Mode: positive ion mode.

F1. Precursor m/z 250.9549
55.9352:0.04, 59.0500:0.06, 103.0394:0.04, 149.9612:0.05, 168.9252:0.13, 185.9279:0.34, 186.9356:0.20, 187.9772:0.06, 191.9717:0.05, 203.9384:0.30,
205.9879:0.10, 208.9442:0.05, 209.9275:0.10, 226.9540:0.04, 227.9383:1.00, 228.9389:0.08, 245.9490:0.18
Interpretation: Reads as inorganic or metal-containing ion. (p = 0.80). It comes off at 0.7 min.

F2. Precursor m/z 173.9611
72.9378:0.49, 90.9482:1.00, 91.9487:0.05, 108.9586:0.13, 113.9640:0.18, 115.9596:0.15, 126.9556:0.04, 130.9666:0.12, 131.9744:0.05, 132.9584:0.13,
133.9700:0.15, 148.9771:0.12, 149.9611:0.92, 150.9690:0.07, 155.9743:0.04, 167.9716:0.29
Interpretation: Reads as inorganic or metal-containing ion. (p = 0.80). It comes off at 1.0 min.

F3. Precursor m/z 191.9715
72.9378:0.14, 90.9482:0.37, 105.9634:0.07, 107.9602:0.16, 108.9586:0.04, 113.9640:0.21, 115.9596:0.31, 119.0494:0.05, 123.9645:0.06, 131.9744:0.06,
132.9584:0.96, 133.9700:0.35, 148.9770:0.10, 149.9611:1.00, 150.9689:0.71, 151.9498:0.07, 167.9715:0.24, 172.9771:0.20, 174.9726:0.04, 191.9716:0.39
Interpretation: Reads as inorganic or metal-containing ion. (p = 0.80). It comes off at 0.8 min.

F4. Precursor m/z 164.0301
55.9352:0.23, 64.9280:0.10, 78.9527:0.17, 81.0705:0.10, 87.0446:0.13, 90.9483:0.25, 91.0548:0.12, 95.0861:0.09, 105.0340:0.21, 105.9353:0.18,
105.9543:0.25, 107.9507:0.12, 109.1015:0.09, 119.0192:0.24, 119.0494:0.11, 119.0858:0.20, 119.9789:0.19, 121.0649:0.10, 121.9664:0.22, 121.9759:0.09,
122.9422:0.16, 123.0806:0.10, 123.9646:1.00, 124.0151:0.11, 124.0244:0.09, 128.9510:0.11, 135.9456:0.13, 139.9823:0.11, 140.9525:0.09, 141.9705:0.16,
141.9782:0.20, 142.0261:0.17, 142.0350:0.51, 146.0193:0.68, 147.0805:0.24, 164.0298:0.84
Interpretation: Mass differences fit H2O to 146.0193. Low-mass fragments fit 91.0548 C7H7+. Formula: undetermined. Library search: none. It comes off at 0.5 min.

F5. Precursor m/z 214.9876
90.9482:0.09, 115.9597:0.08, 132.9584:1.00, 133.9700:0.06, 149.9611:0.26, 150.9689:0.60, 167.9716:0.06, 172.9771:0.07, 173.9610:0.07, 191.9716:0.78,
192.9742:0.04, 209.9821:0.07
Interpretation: Reads as inorganic or metal-containing ion. (p = 0.80). It comes off at 0.8 min.

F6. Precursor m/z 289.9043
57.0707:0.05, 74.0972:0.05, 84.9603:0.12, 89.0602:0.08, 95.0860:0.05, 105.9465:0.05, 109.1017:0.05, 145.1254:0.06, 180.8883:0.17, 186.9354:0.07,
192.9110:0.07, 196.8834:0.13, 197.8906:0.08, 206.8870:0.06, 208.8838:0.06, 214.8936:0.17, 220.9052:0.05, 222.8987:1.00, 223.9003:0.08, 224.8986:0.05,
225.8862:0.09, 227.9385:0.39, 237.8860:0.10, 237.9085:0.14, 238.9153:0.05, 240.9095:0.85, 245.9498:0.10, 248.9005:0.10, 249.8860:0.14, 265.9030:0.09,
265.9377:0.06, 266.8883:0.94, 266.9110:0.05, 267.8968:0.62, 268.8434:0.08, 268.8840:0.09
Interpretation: Reads as inorganic or metal-containing ion. (p = 0.80). It comes off at 0.8 min.

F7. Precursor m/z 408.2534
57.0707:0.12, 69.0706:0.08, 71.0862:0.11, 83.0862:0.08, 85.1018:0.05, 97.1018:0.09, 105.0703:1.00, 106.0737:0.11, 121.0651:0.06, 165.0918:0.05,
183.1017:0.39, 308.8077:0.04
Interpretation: Tentative composition C26H34NO3+. (p = 0.84). It comes off at 0.4 min.
Peak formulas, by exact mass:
  183.1017 = C10H15O3+
  165.0918 = C10H13O2+
  121.0651 = C8H9O+
  105.0703 = C8H9+
  97.1018 = C7H13+
  85.1018 = C6H13+
  83.0862 = C6H11+
  71.0862 = C5H11+
  69.0706 = C5H9+
  57.0707 = C4H9+

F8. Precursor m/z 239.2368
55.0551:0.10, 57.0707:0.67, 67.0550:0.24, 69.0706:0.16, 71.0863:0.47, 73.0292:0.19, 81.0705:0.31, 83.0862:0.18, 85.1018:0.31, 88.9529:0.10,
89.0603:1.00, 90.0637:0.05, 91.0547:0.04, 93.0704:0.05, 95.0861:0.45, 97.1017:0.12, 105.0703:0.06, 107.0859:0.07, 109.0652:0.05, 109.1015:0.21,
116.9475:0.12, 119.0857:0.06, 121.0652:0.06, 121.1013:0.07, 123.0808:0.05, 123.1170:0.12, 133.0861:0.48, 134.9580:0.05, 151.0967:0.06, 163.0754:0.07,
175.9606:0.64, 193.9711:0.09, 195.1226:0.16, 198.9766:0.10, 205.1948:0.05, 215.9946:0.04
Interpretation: Ion formula C16H31O+; adduct and structure open. (p = 0.99). It comes off at 0.7 min.
Peak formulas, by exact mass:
  205.1948 = C15H25+ (CH6O lost)
  123.1170 = C9H15+
  121.1013 = C9H13+
  109.1015 = C8H13+
  107.0859 = C8H11+
  97.1017 = C7H13+
  95.0861 = C7H11+
  93.0704 = C7H9+
  85.1018 = C6H13+
  83.0862 = C6H11+
  81.0705 = C6H9+
  71.0863 = C5H11+
  69.0706 = C5H9+
  67.0550 = C5H7+
  57.0707 = C4H9+
  55.0551 = C4H7+

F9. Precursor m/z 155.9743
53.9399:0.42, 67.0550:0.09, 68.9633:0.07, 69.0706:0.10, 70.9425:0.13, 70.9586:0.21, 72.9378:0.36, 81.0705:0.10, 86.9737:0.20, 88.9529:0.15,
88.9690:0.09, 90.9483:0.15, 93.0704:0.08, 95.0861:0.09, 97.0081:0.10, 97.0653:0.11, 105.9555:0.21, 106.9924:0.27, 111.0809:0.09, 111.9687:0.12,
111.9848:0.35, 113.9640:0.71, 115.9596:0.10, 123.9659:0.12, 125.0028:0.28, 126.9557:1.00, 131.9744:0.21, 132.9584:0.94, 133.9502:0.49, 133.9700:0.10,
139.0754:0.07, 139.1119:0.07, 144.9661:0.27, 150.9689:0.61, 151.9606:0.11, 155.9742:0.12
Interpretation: Reads as inorganic or metal-containing ion. (p = 0.80). It comes off at 0.8 min.

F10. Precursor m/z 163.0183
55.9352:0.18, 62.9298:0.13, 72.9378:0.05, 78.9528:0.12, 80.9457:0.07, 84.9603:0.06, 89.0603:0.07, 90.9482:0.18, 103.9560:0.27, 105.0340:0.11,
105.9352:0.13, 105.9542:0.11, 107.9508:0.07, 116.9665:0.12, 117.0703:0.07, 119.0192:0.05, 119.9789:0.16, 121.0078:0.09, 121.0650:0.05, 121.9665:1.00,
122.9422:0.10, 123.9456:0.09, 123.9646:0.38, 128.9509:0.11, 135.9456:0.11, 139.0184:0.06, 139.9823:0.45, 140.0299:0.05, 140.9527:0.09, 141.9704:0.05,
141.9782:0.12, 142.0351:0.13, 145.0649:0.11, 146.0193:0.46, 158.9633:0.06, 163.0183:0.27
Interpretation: Reads as inorganic or metal-containing ion. (p = 0.65). It comes off at 0.5 min.

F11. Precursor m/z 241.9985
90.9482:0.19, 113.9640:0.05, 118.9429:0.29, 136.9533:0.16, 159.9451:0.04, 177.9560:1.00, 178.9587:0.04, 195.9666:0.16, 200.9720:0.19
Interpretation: Reads as inorganic or metal-containing ion. (p = 0.80). It comes off at 0.9 min.

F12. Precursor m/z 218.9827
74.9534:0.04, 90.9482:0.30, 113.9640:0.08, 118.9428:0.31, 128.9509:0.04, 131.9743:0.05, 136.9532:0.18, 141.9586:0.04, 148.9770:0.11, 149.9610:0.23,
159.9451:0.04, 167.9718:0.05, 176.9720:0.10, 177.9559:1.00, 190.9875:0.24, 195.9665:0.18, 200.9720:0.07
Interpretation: Reads as inorganic or metal-containing ion. (p = 0.80). It comes off at 0.9 min.

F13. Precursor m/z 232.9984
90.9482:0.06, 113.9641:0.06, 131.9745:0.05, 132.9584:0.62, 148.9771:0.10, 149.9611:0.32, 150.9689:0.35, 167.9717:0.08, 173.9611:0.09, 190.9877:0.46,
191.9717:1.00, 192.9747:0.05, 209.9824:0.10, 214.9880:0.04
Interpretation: Reads as inorganic or metal-containing ion. (p = 0.80). It comes off at 0.9 min.

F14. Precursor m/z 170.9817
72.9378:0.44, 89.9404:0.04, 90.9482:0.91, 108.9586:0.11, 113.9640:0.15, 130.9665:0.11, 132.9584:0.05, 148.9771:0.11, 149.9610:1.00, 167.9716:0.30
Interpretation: Reads as inorganic or metal-containing ion. (p = 0.80). It comes off at 1.0 min.

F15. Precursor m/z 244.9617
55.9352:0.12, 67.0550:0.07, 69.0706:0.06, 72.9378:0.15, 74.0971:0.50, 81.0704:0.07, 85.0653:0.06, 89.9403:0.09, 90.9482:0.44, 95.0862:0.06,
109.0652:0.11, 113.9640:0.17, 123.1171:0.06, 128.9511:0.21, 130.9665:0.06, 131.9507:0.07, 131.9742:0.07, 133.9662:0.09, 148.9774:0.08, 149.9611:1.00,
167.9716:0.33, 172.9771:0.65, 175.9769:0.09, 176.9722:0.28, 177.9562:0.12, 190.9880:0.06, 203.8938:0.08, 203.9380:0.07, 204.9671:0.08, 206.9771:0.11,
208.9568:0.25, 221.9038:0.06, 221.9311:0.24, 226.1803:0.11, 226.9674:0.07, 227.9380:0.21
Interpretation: Reads as inorganic or metal-containing ion. (p = 0.65). It comes off at 0.6 min.

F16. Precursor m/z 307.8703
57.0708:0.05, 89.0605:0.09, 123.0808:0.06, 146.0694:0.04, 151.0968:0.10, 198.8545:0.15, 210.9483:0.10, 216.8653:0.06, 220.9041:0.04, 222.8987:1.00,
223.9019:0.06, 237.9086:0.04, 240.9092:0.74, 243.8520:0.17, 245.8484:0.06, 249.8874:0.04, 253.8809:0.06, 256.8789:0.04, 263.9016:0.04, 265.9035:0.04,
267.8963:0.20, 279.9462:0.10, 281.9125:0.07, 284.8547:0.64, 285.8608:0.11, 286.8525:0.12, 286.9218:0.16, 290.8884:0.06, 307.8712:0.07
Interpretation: Reads as inorganic or metal-containing ion. (p = 0.80). It comes off at 0.8 min.

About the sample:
Acquired on: Q Exactive
Study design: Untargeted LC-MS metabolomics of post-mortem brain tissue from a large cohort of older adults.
Run type: blank
Study: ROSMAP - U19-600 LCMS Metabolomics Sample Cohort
Tags: brain
